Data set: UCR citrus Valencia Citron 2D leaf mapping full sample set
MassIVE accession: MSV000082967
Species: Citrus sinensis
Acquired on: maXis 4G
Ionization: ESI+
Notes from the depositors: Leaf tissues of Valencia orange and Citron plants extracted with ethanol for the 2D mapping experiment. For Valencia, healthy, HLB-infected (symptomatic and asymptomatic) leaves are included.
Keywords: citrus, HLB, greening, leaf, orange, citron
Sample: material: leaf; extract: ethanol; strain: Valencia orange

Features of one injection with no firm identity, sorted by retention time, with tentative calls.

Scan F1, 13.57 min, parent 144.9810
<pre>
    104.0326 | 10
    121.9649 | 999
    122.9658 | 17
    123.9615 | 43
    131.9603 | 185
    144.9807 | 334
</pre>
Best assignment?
Reads as inorganic or metal-containing ion.

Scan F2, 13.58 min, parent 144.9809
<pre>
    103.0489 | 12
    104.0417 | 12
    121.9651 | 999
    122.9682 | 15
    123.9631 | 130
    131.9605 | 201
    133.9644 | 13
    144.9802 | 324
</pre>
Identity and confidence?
Reads as inorganic or metal-containing ion.

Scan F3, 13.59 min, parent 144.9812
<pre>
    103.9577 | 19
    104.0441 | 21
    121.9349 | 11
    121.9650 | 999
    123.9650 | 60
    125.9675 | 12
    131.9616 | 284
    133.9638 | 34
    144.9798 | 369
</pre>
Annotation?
Reads as inorganic or metal-containing ion.

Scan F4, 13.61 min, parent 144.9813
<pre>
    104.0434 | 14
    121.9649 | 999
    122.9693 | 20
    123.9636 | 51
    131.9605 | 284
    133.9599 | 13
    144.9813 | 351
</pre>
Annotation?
Reads as inorganic or metal-containing ion.

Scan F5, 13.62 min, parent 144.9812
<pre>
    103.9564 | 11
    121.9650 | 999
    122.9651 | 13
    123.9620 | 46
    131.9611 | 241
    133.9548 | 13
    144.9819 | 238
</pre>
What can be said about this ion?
Reads as inorganic or metal-containing ion.

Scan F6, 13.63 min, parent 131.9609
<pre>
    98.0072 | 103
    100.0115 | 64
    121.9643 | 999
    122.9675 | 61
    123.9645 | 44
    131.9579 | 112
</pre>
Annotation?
Reads as inorganic or metal-containing ion. This scan alone may not settle the call.

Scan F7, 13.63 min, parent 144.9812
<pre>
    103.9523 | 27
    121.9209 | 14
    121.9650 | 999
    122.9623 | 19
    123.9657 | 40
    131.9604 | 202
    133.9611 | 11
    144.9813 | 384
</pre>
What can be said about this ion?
Reads as inorganic or metal-containing ion.

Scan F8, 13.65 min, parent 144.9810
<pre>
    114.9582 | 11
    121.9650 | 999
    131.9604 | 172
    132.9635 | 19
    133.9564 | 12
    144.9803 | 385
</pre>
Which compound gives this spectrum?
Reads as inorganic or metal-containing ion. This scan alone may not settle the call.

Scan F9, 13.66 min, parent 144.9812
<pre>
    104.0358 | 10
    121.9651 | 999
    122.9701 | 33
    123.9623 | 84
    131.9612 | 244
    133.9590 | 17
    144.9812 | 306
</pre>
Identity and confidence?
Reads as inorganic or metal-containing ion.

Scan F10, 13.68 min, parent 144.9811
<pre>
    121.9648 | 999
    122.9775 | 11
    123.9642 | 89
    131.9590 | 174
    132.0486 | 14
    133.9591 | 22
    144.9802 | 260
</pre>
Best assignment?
Reads as inorganic or metal-containing ion.

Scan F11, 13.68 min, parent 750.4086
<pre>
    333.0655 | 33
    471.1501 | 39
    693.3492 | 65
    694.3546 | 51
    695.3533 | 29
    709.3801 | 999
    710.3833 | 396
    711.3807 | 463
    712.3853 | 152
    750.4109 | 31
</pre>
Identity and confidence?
Ranked ion formulas (unconfirmed): C39H60NO13+ 0.14. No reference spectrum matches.

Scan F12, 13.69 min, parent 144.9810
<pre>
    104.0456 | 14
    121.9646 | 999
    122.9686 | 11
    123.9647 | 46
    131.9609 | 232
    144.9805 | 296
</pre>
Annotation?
Reads as inorganic or metal-containing ion.

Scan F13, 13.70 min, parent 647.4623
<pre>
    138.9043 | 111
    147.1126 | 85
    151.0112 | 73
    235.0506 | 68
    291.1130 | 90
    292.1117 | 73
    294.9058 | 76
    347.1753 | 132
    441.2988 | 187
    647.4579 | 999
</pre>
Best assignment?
Tentative composition C42H64O3P+. This scan alone may not settle the call.

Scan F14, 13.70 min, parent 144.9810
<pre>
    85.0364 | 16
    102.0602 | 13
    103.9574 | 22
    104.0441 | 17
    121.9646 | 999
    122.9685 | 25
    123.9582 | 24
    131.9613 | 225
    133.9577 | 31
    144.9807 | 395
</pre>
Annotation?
Reads as inorganic or metal-containing ion.

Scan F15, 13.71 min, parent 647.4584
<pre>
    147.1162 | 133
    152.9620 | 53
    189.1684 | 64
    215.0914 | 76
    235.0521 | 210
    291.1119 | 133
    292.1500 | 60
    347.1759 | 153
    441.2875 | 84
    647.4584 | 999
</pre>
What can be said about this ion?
Tentative composition C42H64O3P+. This scan alone may not settle the call.

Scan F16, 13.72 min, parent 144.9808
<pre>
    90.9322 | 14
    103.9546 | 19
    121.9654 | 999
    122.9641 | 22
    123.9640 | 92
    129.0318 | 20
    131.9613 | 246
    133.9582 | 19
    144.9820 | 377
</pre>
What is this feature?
Reads as inorganic or metal-containing ion.

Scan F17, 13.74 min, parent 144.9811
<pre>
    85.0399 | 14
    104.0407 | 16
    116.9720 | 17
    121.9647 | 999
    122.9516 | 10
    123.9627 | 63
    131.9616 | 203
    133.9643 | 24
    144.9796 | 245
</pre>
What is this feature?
Reads as inorganic or metal-containing ion.

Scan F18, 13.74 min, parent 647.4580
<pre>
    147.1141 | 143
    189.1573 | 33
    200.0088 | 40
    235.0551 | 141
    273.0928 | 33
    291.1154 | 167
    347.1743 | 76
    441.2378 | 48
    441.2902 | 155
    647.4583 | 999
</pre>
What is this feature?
Tentative composition C42H64O3P+. This scan alone may not settle the call.

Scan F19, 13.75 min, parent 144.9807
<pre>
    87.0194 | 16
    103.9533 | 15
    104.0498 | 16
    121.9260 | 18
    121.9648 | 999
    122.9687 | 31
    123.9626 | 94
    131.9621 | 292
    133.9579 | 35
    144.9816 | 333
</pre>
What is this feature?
Reads as inorganic or metal-containing ion.

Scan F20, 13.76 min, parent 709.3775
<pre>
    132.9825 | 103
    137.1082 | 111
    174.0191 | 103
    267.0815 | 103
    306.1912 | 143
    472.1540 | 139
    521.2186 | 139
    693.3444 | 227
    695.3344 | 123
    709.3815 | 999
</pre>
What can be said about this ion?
No formula scored well. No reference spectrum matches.

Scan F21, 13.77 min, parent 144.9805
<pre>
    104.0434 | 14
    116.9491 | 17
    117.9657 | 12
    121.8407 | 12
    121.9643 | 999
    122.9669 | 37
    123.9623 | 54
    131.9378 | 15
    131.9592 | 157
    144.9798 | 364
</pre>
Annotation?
Reads as inorganic or metal-containing ion.

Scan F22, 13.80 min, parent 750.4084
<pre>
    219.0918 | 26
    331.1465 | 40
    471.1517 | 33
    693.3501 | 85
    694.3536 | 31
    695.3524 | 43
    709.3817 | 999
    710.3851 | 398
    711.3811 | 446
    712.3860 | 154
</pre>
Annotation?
Ranked ion formulas (unconfirmed): C39H60NO13+ 0.16. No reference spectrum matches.

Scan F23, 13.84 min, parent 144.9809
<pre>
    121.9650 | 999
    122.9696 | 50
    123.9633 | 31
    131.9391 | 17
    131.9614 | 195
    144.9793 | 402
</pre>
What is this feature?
Reads as inorganic or metal-containing ion.

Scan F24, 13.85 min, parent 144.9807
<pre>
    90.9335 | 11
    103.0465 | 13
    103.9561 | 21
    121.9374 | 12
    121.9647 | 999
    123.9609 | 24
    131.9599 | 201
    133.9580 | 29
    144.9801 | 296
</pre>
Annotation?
Reads as inorganic or metal-containing ion. This scan alone may not settle the call.

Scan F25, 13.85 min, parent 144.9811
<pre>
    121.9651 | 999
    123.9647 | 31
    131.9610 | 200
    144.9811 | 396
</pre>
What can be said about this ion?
Reads as inorganic or metal-containing ion.

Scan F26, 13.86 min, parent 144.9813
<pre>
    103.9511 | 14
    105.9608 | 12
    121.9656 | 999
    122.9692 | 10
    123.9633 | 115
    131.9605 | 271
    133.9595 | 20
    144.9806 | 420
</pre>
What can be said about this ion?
Reads as inorganic or metal-containing ion.

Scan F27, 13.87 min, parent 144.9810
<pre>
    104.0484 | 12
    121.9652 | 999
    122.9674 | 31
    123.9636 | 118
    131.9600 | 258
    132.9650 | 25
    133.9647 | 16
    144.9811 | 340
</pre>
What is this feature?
Reads as inorganic or metal-containing ion.

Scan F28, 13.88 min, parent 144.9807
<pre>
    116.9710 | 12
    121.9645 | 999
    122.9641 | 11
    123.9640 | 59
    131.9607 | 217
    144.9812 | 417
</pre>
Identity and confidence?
Reads as inorganic or metal-containing ion. This scan alone may not settle the call.

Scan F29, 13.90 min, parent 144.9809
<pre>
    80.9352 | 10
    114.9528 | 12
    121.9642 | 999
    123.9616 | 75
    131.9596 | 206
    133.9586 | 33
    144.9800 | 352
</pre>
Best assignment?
Reads as inorganic or metal-containing ion.

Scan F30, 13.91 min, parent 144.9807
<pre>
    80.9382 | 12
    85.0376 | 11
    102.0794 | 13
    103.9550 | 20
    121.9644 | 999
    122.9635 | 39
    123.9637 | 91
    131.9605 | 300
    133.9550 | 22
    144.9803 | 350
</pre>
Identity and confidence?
Reads as inorganic or metal-containing ion.
